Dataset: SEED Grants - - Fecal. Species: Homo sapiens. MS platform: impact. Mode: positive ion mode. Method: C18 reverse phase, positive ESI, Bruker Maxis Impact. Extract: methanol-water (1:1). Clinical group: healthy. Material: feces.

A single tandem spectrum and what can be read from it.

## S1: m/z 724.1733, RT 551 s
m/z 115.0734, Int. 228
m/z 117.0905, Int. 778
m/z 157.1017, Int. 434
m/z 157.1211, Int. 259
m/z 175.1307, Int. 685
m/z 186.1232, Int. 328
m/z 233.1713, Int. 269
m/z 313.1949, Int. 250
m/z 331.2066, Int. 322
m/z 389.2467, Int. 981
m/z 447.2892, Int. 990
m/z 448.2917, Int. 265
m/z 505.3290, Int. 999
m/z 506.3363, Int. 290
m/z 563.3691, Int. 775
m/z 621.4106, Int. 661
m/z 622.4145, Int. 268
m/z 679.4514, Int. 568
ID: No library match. Formula: undetermined.
